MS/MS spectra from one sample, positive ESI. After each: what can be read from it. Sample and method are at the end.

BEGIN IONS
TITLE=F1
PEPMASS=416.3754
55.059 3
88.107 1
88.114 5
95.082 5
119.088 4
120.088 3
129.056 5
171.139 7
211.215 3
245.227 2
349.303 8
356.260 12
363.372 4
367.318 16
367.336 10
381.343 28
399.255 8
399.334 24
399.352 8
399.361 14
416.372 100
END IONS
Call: The ion is C24H50NO4+. A better scan would help confirm this. RT 3.4 min.

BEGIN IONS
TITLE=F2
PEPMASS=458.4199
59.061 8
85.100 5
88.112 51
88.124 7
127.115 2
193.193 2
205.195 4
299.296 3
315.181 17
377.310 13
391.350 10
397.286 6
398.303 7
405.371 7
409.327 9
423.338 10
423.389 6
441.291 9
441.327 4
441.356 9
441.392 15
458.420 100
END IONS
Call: Best ion formula, uncertain: C27H56NO4+. RT 3.4 min.

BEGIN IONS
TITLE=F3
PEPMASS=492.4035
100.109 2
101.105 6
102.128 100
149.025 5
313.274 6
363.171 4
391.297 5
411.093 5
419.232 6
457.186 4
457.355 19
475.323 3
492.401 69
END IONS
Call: Small ions: 102.128 C6H16N+. Candidate ion formulas, none certain: C30H54NO4+ (score 0.27, explains 47%). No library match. RT 3.4 min.

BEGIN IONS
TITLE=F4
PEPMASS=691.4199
301.141 26 C16H22NaO4+
413.265 100 C24H38NaO4+
691.413 38 precursor
END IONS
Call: Best ion formula, uncertain: C40H60NaO8+. A better scan would help confirm this. Estimated probability 0.87. RT 3.4 min.

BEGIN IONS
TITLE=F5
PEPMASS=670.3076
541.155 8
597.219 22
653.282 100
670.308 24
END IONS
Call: Losses from the precursor: NH3 to 653.282. Candidate ion formulas, none certain: C32H48NO14+ (score 0.64, explains 100%). If right, neutral C32H44O14, [M+NH4]+. If C32H48NO14+: main product ions: 653.282 C32H45O14+, 597.219 C28H37O14+, 541.155 C24H29O14+. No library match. RT 3.7 min.

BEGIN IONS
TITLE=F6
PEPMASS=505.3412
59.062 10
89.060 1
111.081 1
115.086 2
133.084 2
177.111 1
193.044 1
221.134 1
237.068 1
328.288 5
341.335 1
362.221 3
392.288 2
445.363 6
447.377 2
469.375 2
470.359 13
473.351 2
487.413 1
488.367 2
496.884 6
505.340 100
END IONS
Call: Small ions: 115.086 C5H11N2O+, 111.081 C7H11O+, 89.060 C4H9O2+. No confident formula. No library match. RT 3.7 min.

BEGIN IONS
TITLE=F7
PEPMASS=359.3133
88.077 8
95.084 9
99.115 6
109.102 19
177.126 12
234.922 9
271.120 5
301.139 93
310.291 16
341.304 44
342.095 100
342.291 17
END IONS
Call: The ion is C21H43O4+. A better scan would help confirm this. RT 3.7 min.

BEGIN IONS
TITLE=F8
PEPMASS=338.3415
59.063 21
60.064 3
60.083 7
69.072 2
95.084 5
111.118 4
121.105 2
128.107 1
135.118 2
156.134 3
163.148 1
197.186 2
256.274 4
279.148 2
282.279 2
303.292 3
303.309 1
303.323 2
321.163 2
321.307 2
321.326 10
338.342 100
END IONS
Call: The ion is C22H44NO+. A better scan would help confirm this. RT 3.8 min.

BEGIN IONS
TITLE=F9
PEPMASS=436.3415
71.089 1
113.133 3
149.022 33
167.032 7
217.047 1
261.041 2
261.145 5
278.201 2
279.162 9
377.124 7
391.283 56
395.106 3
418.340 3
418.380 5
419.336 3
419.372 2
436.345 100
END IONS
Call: Best ion formula, uncertain: C26H46NO4+. Another ion of the same compound would help confirm this. RT 3.8 min.

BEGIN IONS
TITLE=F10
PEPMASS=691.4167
301.140 30 C16H22NaO4+
413.266 100 C24H38NaO4+
691.418 34 precursor
END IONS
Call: Best ion formula, uncertain: C40H60NaO8+. A better scan would help confirm this. Estimated probability 0.80. RT 3.8 min.

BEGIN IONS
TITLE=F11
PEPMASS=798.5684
149.022 12 C8H5O3+
167.031 3
184.072 13 C9H12O4+•
261.148 2
279.158 5 C16H23O4+
391.283 78 C24H39O4+
408.310 3
780.550 70 C44H79NO8P+ loss of H2O
798.559 100 precursor
END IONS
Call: Best ion formula, uncertain: C44H81NO9P+. A better scan would help confirm this. Estimated probability 0.51. RT 4.0 min.

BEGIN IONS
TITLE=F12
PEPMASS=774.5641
184.073 15 C5H15NO4P+
756.553 100 C42H79NO8P+ loss of H2O
774.564 34 precursor
END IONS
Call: Probably PC 34:2;O, C42H80NO9P, as [M+H]+. Estimated probability 0.75. RT 4.0 min.

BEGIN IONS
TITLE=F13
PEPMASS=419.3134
57.072 2
59.063 2
71.088 9
85.103 6
121.031 1
127.148 8 C9H19+
149.024 35 C8H5O3+
167.034 5 C8H7O4+
184.070 1
217.053 1
256.967 1
261.040 1
275.168 7
293.178 7
318.175 1
341.189 1
359.296 1
383.326 2
383.337 2
387.316 1
401.311 2
419.318 100 precursor
END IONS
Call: Likely formula C26H42O4 ([M+H]+, ion C26H43O4+). A better scan would help confirm this. Estimated probability 0.73. RT 4.3 min.
Candidates for C26H42O4 [M+H]+, with the chance of each: bis(4,5-dimethylheptyl) benzene-1,2-dicarboxylate, CCC(C)C(C)CCCOC(=O)c1ccccc1C(=O)OCCCC(C)C(C)CC (0.09) | CCCCC(C)CCCOC(=O)c1ccccc1C(=O)OCCCCCCC(C)C (0.04) | bis(4,6-dimethylheptan-2-yl) benzene-1,2-dicarboxylate, CC(C)CC(C)CC(C)OC(=O)c1ccccc1C(=O)OC(C)CC(C)CC(C)C (0.03) | bis(4,5,5-trimethylhexyl) benzene-1,2-dicarboxylate, CC(CCCOC(=O)c1ccccc1C(=O)OCCCC(C)C(C)(C)C)C(C)(C)C (0.03) | none of these (0.81)

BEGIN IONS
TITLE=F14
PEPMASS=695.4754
163.111 3 C11H15O+
203.140 2
219.175 56 C15H23O+
253.245 1
566.309 2
580.542 43
677.467 3 C40H61N4O5+ loss of H2O
678.425 2
678.447 1
678.537 2
695.473 100 precursor
END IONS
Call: Best ion formula, uncertain: C40H63N4O6+. Estimated probability 0.67. RT 4.3 min.

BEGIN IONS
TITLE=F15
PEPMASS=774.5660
184.072 21
756.552 100 C42H79NO8P+ loss of H2O
774.560 97 precursor
END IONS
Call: Probably PC 34:2;O, C42H80NO9P, as [M+H]+. Estimated probability 0.75. RT 4.4 min.

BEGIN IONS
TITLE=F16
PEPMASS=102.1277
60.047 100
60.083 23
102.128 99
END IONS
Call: Best ion formula, uncertain: C6H16N+. RT 4.5 min.

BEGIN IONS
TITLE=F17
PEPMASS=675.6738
184.074 27
185.074 6
186.080 5
285.172 5
303.311 4
321.317 10 C22H41O+
338.342 100 C22H44NO+
397.296 7
615.411 5
616.189 3
640.547 3
657.526 3
675.668 16
END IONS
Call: A weak lead: FA 22:1 amide, C22H43NO, [2M+H]+. Another ion of the same compound would help confirm this. Estimated probability 0.58. RT 4.5 min.

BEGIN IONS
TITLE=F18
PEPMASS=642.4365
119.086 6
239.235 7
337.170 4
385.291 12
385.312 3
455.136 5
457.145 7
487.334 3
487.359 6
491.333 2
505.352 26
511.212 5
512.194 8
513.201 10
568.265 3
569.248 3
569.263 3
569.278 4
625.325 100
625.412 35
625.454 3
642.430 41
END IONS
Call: Losses from the precursor: NH3 to 625.412. Small ions: 119.086 C9H11+. No confident formula. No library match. RT 4.7 min.

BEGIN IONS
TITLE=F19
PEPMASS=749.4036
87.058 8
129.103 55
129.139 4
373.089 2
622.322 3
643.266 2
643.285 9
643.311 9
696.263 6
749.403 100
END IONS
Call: Small ions: 129.139 C7H17N2+, 129.103 C6H13N2O+. No confident formula. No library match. RT 4.8 min.

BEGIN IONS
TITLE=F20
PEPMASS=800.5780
184.072 21 C5H15NO4P+
782.568 100 C44H81NO8P+ loss of H2O
800.575 98 precursor
END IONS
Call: Probably PC 36:3;O, C44H82NO9P, as [M+H]+. A better scan would help confirm this. Estimated probability 0.75. RT 4.8 min.

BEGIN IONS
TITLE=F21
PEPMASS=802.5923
184.072 13
644.290 2
784.583 100 C44H83NO8P+ loss of H2O
802.590 46 precursor
END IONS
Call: Probably PC 36:2;O, C44H84NO9P, as [M+H]+. A better scan would help confirm this. Estimated probability 0.74. RT 4.8 min.

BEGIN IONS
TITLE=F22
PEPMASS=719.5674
99.091 1
124.998 1
184.072 25 C5H15NO4P+
301.143 4
441.298 14 C21H46O7P+
447.331 1
465.345 11 C23H50N2O5P+
701.561 4 C39H78N2O6P+ loss of H2O
719.569 100 precursor
END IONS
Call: Likely formula C39H79N2O7P ([M+H]+, ion C39H80N2O7P+). A better scan would help confirm this. Estimated probability 0.85. RT 4.8 min.

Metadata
Method: positive mode QTOF lipidomics
Run type: pooled QC
Study: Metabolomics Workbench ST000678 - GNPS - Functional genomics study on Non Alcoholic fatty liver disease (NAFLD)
Tags: Metabolomics Workbench, ST000678, MS analysis
